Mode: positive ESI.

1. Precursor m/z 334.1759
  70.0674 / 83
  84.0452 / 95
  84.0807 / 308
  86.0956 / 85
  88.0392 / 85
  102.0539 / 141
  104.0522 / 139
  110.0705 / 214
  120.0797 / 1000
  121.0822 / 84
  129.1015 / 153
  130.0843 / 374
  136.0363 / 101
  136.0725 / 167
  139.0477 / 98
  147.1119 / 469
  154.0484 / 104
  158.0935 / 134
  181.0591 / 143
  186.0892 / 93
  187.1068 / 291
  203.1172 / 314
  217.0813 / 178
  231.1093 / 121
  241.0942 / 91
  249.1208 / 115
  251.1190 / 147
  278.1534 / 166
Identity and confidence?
Tentative composition C17H24N3O4+. (p = 0.52). Retention 2.4 min.
Fragment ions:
249.1208 = C13H17N2O3+
241.0942 = C14H13N2O2+
203.1172 = C12H15N2O+
187.1068 = C8H15N2O3+
186.0892 = C12H12NO+
181.0591 = C8H9N2O3+
154.0484 = C7H8NO3+
147.1119 = C6H15N2O2+
130.0843 = C6H12NO2+
129.1015 = C6H13N2O+
110.0705 = C5H8N3+
102.0539 = C4H8NO2+
88.0392 = C3H6NO2+
86.0956 = C5H12N+
84.0807 = C5H10N+

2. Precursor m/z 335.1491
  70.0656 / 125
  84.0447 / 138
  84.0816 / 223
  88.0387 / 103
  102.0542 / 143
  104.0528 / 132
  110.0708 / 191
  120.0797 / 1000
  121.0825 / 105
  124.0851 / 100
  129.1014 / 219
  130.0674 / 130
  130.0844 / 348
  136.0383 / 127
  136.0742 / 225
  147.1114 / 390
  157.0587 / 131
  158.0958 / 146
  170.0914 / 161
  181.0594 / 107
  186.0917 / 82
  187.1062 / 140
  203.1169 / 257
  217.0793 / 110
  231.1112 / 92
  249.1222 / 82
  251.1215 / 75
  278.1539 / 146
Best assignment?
By mass alone: 158.0958 C11H12N+, 102.0542 C4H8NO2+, 88.0387 C3H6NO2+, 84.0447 C4H6NO+, 70.0656 C4H8N+. Formula: undetermined. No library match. Retention 2.4 min.

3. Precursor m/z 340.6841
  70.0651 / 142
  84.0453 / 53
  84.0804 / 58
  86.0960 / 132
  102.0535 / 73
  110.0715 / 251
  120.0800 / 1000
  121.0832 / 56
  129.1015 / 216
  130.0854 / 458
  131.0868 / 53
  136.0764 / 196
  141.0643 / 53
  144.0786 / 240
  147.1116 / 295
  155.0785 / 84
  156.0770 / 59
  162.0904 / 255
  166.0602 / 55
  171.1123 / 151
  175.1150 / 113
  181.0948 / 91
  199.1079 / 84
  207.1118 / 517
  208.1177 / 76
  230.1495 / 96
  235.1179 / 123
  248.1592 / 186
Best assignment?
By mass alone: 102.0535 C4H8NO2+, 86.0960 C5H12N+, 84.0804 C5H10N+, 70.0651 C4H8N+. Formula: undetermined. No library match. Retention 2.4 min.

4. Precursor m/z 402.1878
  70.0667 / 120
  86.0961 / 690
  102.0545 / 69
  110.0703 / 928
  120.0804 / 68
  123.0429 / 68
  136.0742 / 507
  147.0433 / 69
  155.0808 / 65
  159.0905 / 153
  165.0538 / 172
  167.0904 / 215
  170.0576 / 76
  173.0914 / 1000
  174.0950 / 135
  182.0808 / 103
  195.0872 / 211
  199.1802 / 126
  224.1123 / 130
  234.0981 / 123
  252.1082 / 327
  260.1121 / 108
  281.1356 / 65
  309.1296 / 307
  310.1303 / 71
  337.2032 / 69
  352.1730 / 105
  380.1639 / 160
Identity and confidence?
By mass alone: 159.0905 C10H11N2+, 102.0545 C4H8NO2+, 86.0961 C5H12N+. Often a marker: 159.0905 (tryptophan immonium), 86.0961 (leucine or isoleucine immonium); isomers are possible. Formula: undetermined. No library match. Retention 2.4 min.

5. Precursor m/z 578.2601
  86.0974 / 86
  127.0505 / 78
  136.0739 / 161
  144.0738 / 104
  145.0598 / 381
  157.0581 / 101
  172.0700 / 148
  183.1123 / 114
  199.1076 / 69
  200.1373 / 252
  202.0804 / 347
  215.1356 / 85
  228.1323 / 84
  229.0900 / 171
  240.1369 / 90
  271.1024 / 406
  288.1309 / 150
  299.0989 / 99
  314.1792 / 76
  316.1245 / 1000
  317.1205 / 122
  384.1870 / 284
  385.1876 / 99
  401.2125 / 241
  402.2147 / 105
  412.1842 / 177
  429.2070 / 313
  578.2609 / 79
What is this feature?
Ion C22H40N7O9S+, likely [M+H]+ of C22H39N7O9S; structure open. Likely class: Polypeptides. (p = 0.89). Retention 2.5 min.
Fragment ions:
578.2609 = precursor
271.1024 = C10H15N4O5+
228.1323 = C10H18N3O3+
202.0804 = C7H12N3O4+
200.1373 = C9H18N3O2+
183.1123 = C9H15N2O2+
172.0700 = C6H10N3O3+
145.0598 = C5H9N2O3+
136.0739 = C8H10NO+

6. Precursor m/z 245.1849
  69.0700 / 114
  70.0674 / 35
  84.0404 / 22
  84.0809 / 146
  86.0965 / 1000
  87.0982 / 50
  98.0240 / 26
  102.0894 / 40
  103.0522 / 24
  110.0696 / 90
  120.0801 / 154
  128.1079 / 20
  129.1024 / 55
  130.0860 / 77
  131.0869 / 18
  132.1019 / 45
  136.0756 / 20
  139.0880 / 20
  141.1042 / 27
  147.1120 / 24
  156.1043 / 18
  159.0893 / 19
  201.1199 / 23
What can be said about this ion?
[M+H]+ of C12H24N2O3; probably H-Ile-Leu-OH, CCC(C)C(N)C(=O)NC(CC(C)C)C(=O)O or a near isomer. (p = 0.76). Retention 2.5 min.
Ranked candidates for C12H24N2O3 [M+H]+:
30% Leucylleucine, CC(C)CC(N)C(=O)NC(CC(C)C)C(=O)O
8% H-Leu-Ile-OH, CCC(C)C(NC(=O)C(N)CC(C)C)C(=O)O
6% H-Ile-Leu-OH, CCC(C)C(N)C(=O)NC(CC(C)C)C(=O)O
4% Isoleucylisoleucine, CCC(C)C(N)C(=O)NC(C(=O)O)C(C)CC
52% other
Fragment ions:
132.1019 = C6H14NO2+
130.0860 = C6H12NO2+
86.0965 = C5H12N+
84.0809 = C5H10N+
69.0700 = C5H9+

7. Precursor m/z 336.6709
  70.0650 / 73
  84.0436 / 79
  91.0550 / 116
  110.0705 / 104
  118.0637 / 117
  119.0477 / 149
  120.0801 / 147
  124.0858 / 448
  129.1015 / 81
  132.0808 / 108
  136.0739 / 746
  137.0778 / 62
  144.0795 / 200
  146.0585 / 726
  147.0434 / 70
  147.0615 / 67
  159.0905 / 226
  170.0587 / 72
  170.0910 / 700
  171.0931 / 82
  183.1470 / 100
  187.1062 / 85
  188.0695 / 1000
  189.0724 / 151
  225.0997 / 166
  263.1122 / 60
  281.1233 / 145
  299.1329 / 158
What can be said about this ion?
By mass alone: 129.1015 C6H13N2O+, 118.0637 C8H8N+, 84.0436 C4H6NO+, 70.0650 C4H8N+. Formula: undetermined. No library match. Retention 2.5 min.

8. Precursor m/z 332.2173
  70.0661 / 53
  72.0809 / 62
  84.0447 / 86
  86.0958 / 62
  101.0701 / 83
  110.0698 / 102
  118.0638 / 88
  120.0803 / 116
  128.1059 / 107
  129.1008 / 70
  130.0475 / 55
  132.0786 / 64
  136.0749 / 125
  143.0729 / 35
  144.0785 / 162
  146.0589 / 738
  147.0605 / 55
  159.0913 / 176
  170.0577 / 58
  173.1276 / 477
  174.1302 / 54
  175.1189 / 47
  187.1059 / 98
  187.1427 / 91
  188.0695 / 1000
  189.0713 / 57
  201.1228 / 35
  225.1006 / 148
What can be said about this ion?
Tentative composition C15H30N3O5+. (p = 0.69). Retention 2.5 min.
Fragment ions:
187.1427 = C9H19N2O2+
187.1059 = C8H15N2O3+
173.1276 = C8H17N2O2+
170.0577 = C11H8NO+
159.0913 = C10H11N2+
146.0589 = C9H8NO+
136.0749 = C8H10NO+
129.1008 = C6H13N2O+
128.1059 = C7H14NO+
118.0638 = C8H8N+
110.0698 = C5H8N3+
101.0701 = C4H9N2O+
86.0958 = C5H12N+
84.0447 = C4H6NO+
72.0809 = C4H10N+

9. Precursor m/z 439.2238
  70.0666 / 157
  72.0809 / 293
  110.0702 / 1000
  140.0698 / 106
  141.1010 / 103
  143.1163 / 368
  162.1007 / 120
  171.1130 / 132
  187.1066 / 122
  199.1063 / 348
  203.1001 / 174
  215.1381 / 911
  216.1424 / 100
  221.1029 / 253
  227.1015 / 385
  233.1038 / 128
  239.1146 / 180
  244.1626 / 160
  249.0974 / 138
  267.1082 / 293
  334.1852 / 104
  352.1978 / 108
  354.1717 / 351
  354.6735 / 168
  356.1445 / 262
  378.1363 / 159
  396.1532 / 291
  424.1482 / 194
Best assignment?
By mass alone: 162.1007 C9H12N3+, 140.0698 C7H10NO2+, 72.0809 C4H10N+. Formula: undetermined. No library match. Retention 2.5 min.

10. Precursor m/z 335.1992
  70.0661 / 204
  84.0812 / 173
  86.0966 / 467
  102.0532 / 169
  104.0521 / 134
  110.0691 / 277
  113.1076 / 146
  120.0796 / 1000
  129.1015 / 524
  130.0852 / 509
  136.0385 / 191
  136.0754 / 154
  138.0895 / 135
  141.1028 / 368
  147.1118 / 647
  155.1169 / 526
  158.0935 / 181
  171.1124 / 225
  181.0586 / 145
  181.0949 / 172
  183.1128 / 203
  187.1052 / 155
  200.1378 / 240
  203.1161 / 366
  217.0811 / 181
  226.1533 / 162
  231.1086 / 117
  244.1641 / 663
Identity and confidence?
By mass alone: 102.0532 C4H8NO2+, 86.0966 C5H12N+, 84.0812 C5H10N+. Often a marker: 86.0966 (leucine or isoleucine immonium), 84.0812 (lysine or pipecolate immonium); isomers are possible. Candidate ion formulas, none certain: C15H31N2O4S+ 0.11. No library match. Retention 2.6 min.

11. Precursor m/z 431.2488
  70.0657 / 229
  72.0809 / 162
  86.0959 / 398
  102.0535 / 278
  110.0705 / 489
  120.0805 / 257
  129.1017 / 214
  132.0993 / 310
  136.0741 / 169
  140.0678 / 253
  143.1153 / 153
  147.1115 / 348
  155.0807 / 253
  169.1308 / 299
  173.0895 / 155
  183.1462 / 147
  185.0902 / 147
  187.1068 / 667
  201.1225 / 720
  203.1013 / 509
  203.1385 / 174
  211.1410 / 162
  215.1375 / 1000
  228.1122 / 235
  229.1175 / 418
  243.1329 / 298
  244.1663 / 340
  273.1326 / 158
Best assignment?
Ion C19H35N4O7+, likely [M+H]+ of C19H34N4O7; structure open. A better scan would help confirm this. (p = 0.84). Retention 2.6 min.
Fragment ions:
273.1326 = C13H21O6+
244.1663 = C16H22NO+
243.1329 = C11H19N2O4+
229.1175 = C10H17N2O4+
228.1122 = C13H14N3O+
215.1375 = C10H19N2O3+
203.1385 = C9H19N2O3+
203.1013 = C8H15N2O4+
201.1225 = C9H17N2O3+
187.1068 = C8H15N2O3+
185.0902 = C8H13N2O3+
155.0807 = C7H11N2O2+
147.1115 = C6H15N2O2+
140.0678 = C5H8N4O+•
136.0741 = C8H10NO+
129.1017 = C6H13N2O+
110.0705 = C5H8N3+
102.0535 = C4H8NO2+
86.0959 = C5H12N+
72.0809 = C4H10N+

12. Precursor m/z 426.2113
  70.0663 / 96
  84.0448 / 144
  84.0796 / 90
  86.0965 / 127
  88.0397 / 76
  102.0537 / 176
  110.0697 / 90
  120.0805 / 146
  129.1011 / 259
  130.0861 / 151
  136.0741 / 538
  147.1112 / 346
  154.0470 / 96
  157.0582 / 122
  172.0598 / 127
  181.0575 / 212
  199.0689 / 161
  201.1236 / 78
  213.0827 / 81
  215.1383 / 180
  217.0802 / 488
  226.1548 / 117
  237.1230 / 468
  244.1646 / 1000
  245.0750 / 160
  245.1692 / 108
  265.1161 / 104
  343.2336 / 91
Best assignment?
By mass alone: 147.1112 C6H15N2O2+, 130.0861 C6H12NO2+, 110.0697 C5H8N3+, 102.0537 C4H8NO2+, 88.0397 C3H6NO2+, 86.0965 C5H12N+, 84.0796 C5H10N+, 84.0448 C4H6NO+. Formula: undetermined. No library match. Retention 2.6 min.

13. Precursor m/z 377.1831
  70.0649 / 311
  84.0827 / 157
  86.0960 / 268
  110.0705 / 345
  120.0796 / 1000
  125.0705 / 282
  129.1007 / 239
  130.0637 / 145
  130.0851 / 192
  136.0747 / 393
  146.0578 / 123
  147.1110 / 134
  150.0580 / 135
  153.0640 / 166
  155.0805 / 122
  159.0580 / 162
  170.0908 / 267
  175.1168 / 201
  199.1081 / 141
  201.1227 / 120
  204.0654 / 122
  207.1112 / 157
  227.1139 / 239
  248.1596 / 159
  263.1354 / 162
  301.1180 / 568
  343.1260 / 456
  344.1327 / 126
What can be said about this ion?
Tentatively Asn-Pro-Phe, NC(=O)CC(N)C(=O)N1CCCC1C(=O)NC(Cc1ccccc1)C(=O)O or a related isomer (C18H24N4O5, [M+H]+). A better scan would help confirm this. (p = 0.57). Retention 2.6 min.
Ranked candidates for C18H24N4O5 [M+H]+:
57% Asn-Pro-Phe, NC(=O)CC(N)C(=O)N1CCCC1C(=O)NC(Cc1ccccc1)C(=O)O
43% other
Fragment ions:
344.1327 = C18H20N2O5+•
263.1354 = C14H19N2O3+
227.1139 = C11H17NO4+•
207.1112 = C11H15N2O2+
204.0654 = C14H8N2+•
201.1227 = C9H17N2O3+
199.1081 = C12H13N3+•
175.1168 = C6H15N4O2+
170.0908 = C7H12N3O2+
155.0805 = C7H11N2O2+
153.0640 = C7H9N2O2+
147.1110 = C6H15N2O2+
146.0578 = C7H6N4+•
136.0747 = C8H10NO+
130.0851 = C6H12NO2+
130.0637 = C9H8N+
129.1007 = C6H13N2O+
125.0705 = C6H9N2O+
110.0705 = C5H8N3+
86.0960 = C5H12N+
70.0649 = C4H8N+

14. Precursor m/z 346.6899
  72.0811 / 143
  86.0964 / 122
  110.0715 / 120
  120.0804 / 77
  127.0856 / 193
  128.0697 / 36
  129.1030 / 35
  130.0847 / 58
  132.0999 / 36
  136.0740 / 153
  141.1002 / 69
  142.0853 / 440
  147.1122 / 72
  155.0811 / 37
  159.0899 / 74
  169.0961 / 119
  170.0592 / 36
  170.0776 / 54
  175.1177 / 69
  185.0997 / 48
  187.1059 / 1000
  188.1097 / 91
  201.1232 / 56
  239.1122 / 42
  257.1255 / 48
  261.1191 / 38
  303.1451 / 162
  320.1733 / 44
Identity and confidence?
By mass alone: 86.0964 C5H12N+, 72.0811 C4H10N+. Formula: undetermined. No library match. Retention 2.6 min.

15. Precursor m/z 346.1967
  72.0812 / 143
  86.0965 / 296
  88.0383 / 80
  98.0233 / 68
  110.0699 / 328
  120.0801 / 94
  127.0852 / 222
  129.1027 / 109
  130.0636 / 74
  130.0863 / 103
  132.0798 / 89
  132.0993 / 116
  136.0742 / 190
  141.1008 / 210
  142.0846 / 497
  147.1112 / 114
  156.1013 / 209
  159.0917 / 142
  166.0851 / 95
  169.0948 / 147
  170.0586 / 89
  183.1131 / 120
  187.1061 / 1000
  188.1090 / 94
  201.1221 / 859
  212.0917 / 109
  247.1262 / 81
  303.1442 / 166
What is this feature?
Tentatively Leu-Asp-Val, CC(C)CC(N)C(=O)NC(CC(=O)O)C(=O)NC(C(=O)O)C(C)C or a related isomer (C15H27N3O6, [M+H]+). (p = 0.51). Retention 2.6 min.
Ranked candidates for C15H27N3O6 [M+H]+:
8% Asp-Val-Leu, CC(C)CC(NC(=O)C(NC(=O)C(N)CC(=O)O)C(C)C)C(=O)O
5% Asp-Val-Ile, CCC(C)C(NC(=O)C(NC(=O)C(N)CC(=O)O)C(C)C)C(=O)O
3% Leu-Asp-Val, CC(C)CC(N)C(=O)NC(CC(=O)O)C(=O)NC(C(=O)O)C(C)C
84% other
Fragment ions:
247.1262 = C10H19N2O5+
212.0917 = C13H12N2O+•
201.1221 = C9H17N2O3+
187.1061 = C8H15N2O3+
170.0586 = C11H8NO+
169.0948 = C8H13N2O2+
166.0851 = C9H12NO2+
156.1013 = C8H14NO2+
147.1112 = C6H15N2O2+
142.0846 = C7H12NO2+
141.1008 = C7H13N2O+
136.0742 = C8H10NO+
132.0798 = C9H10N+
130.0863 = C6H12NO2+
130.0636 = C9H8N+
127.0852 = C6H11N2O+
110.0699 = C5H8N3+
98.0233 = C4H4NO2+
88.0383 = C3H6NO2+
86.0965 = C5H12N+
72.0812 = C4H10N+

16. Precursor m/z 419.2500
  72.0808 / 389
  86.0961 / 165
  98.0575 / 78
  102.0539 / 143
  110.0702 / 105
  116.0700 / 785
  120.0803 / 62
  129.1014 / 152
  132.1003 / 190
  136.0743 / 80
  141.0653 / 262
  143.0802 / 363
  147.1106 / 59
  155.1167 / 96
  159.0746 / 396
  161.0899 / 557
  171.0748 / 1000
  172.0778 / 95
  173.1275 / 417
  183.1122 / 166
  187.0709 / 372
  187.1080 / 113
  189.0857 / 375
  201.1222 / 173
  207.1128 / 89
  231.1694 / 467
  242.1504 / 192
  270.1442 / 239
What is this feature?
Tentatively CC(C)CC(NC(=O)C(NC(=O)C(NC(=O)C(N)CO)C(C)O)C(C)C)C(=O)O or a related isomer (C18H34N4O7, [M+H]+). (p = 0.51). Retention 2.6 min.
Ranked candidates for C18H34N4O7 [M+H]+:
22% CC(C)CC(NC(=O)C(NC(=O)C(NC(=O)C(N)CO)C(C)O)C(C)C)C(=O)O
4% CCC(C)C(NC(=O)C(NC(=O)C(NC(=O)C(N)CO)C(C)O)C(C)C)C(=O)O (in silico)
74% other
Fragment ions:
231.1694 = C11H23N2O3+
201.1222 = C9H17N2O3+
189.0857 = C7H13N2O4+
187.1080 = C11H13N3+•
187.0709 = C7H11N2O4+
183.1122 = C9H15N2O2+
173.1275 = C8H17N2O2+
171.0748 = C7H11N2O3+
161.0899 = C6H13N2O3+
159.0746 = C6H11N2O3+
155.1167 = C8H15N2O+
143.0802 = C6H11N2O2+
141.0653 = C6H9N2O2+
136.0743 = C8H10NO+
132.1003 = C6H14NO2+
129.1014 = C6H13N2O+
116.0700 = C5H10NO2+
110.0702 = C5H8N3+
102.0539 = C4H8NO2+
86.0961 = C5H12N+
72.0808 = C4H10N+

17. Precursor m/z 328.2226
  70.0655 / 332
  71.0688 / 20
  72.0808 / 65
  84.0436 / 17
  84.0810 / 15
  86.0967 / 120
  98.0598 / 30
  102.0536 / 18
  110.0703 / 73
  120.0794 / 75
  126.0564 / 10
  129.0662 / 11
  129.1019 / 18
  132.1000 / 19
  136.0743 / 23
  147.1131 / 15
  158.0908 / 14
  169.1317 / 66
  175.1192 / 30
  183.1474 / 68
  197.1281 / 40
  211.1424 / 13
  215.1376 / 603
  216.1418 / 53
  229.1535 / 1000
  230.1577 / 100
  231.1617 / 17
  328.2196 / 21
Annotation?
Tentatively CCC(C)C(NC(=O)C1CCCN1C(=O)C(N)C(C)C)C(=O)O or a related isomer (C16H29N3O4, [M+H]+). (p = 0.52). Retention 2.6 min.
Ranked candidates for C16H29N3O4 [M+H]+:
32% CCC(C)C(NC(=O)C1CCCN1C(=O)C(N)C(C)C)C(=O)O
21% Diprotin B, CC(C)CC(NC(=O)C1CCCN1C(=O)C(N)C(C)C)C(=O)O
4% Ile-Pro-Val, CCC(C)C(N)C(=O)N1CCCC1C(=O)NC(C(=O)O)C(C)C
43% other
Fragment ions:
328.2196 = precursor
229.1535 = C11H21N2O3+
215.1376 = C10H19N2O3+
183.1474 = C10H19N2O+
169.1317 = C9H17N2O+
110.0703 = C5H8N3+
86.0967 = C5H12N+
72.0808 = C4H10N+
70.0655 = C4H8N+

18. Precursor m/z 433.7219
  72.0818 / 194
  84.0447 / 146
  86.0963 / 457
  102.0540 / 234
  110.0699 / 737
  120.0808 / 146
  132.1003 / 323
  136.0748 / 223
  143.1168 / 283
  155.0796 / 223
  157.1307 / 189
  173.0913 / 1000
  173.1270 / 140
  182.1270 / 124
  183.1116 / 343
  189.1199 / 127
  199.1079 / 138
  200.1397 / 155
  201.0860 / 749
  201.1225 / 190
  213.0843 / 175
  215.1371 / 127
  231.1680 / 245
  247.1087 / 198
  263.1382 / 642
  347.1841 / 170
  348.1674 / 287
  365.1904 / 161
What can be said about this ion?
By mass alone: 110.0699 C5H8N3+, 102.0540 C4H8NO2+, 86.0963 C5H12N+, 84.0447 C4H6NO+. Often a marker: 110.0699 (histidine immonium), 86.0963 (leucine or isoleucine immonium); isomers are possible. Formula: undetermined. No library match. Retention 2.7 min.

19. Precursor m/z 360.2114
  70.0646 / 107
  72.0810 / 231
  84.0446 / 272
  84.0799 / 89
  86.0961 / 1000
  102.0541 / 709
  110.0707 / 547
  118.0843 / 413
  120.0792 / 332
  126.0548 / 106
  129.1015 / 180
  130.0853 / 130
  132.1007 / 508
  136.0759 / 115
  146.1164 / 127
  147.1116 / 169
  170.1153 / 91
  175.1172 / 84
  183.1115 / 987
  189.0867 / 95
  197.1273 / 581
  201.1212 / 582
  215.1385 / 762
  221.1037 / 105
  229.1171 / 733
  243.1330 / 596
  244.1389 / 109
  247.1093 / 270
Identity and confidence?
Ion C16H30N3O6+, likely [M+H]+ of C16H29N3O6; structure open. (p = 0.86). Retention 2.7 min.
Fragment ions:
243.1330 = C11H19N2O4+
229.1171 = C10H17N2O4+
215.1385 = C10H19N2O3+
201.1212 = C9H17N2O3+
197.1273 = C10H17N2O2+
189.0867 = C7H13N2O4+
183.1115 = C9H15N2O2+
170.1153 = C9H16NO2+
147.1116 = C6H15N2O2+
146.1164 = C7H16NO2+
132.1007 = C6H14NO2+
130.0853 = C6H12NO2+
129.1015 = C6H13N2O+
126.0548 = C6H8NO2+
110.0707 = C5H8N3+
102.0541 = C4H8NO2+
86.0961 = C5H12N+
84.0799 = C5H10N+
84.0446 = C4H6NO+
72.0810 = C4H10N+
70.0646 = C4H8N+

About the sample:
Organism or sample type: Mus musculus
Mass spectrometer: impact
Method: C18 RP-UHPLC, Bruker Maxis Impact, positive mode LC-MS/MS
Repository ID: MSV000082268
